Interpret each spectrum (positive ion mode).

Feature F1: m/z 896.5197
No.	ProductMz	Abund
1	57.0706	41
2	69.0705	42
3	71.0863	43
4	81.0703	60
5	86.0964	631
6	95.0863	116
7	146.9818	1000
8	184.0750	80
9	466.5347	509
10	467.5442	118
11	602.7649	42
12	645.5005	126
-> By mass alone: 86.0964 C5H12N+, 81.0703 C6H9+. No formula scored well. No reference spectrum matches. It comes off at 6.4 min.

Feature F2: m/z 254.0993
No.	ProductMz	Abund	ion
1	87.0440	618	C4H7O2+
2	172.0966	1000	C8H14NO3+ (C2H3NaO2 lost)
3	173.1000	110
4	186.1155	43
5	194.0784	65	C8H13NNaO3+ (C2H4O2 lost)
6	254.0988	129	C10H17NNaO5+ (precursor)
-> Tentatively 2-[acetyl(2-acetyloxyethyl)amino]ethyl acetate, CC(=O)OCCN(CCOC(C)=O)C(C)=O (C10H17NO5, [M+Na]+). Likely class: Carboxylic acids and derivatives. It comes off at 6.4 min.
Possible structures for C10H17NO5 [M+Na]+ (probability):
  2-[acetyl(2-acetyloxyethyl)amino]ethyl acetate, CC(=O)OCCN(CCOC(C)=O)C(C)=O: 0.65
  not listed: 0.35

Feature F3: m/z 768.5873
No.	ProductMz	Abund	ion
1	55.0550	97	C4H7+
2	57.0343	139	C3H5O+
3	57.0704	278	C4H9+
4	69.0701	249	C5H9+
5	71.0857	275	C5H11+
6	81.0706	42	C6H9+
7	83.0855	213	C6H11+
8	85.1020	158	C6H13+
9	86.0964	624	C5H12N+
10	95.0860	48	C7H11+
11	97.1011	169	C7H13+
12	111.1174	60	C8H15+
13	146.9817	639	C2H5NaO4P+
14	184.0732	1000
15	563.5482	95
16	709.5078	186
17	710.5306	105
-> Ion formula probably C42H84NNaO7P+. Likely class: Glycerophospholipids. It comes off at 6.4 min.

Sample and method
Organism or sample type: Homo sapiens
Mass spectrometer: Q Exactive
Preparation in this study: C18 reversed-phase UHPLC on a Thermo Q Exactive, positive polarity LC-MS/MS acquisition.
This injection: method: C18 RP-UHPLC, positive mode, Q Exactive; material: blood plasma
Data set: ONR HumanStudy
Accession: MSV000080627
